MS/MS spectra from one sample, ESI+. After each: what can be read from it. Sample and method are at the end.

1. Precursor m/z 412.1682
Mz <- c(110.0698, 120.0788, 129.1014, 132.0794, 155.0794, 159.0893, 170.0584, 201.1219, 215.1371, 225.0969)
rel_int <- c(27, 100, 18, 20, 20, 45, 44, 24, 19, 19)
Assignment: Small ions: 132.0794 C9H10N+, 129.1014 C6H13N2O+. Formula: undetermined. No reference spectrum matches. RT = 145 s

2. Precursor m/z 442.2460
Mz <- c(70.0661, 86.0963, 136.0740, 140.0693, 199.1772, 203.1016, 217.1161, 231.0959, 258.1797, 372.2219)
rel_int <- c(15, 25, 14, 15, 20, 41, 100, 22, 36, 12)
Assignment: Small ions: 86.0963 C5H12N+. Commonly read as 86.0963 (leucine or isoleucine immonium), though other structures fit. Formula: undetermined. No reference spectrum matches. RT = 158 s

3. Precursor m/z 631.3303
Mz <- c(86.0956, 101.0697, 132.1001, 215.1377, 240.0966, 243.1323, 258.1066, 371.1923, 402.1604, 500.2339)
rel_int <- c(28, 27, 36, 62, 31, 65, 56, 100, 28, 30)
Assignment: Small ions: 101.0697 C4H9N2O+, 86.0956 C5H12N+. Commonly read as 86.0956 (leucine or isoleucine immonium), though other structures fit. Formula: undetermined. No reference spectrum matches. RT = 166 s

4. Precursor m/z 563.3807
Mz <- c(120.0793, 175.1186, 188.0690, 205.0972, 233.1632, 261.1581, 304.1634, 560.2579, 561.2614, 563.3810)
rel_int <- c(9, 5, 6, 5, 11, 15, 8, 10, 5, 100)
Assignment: Formula: undetermined. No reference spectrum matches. RT = 246 s

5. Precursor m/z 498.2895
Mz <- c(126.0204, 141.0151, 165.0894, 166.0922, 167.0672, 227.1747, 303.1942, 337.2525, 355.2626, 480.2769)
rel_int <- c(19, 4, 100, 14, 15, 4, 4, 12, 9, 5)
label <- c("C2H8NO3S+", NA, "C10H13O2+", NA, "C9H11O3+", NA, NA, NA, "C21H39O2S+", NA)
Assignment: Best ion formula, uncertain: C26H44NO6S+. (p = 0.61). RT = 280 s

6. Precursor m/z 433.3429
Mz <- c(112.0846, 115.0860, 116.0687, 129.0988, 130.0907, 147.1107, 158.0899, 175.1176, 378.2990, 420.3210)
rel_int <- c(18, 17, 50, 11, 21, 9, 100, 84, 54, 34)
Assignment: Small ions: 147.1107 C6H15N2O2+, 116.0687 C5H10NO2+, 115.0860 C5H11N2O+. Formula: undetermined. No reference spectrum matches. RT = 368 s

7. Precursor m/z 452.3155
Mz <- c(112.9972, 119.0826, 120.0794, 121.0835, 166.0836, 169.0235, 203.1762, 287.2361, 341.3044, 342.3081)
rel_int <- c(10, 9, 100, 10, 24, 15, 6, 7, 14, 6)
label <- c(NA, NA, NA, NA, "C9H12NO2+", NA, "C15H23+", "C20H31O+", "C24H39N+•", NA)
Assignment: A weak lead: FA 20:4 amide of phenylalanine, C29H41NO3, [M+H]+. (p = 0.68). RT = 484 s

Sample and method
Sample origin: Mus musculus
Mass spectrometer: impact
Study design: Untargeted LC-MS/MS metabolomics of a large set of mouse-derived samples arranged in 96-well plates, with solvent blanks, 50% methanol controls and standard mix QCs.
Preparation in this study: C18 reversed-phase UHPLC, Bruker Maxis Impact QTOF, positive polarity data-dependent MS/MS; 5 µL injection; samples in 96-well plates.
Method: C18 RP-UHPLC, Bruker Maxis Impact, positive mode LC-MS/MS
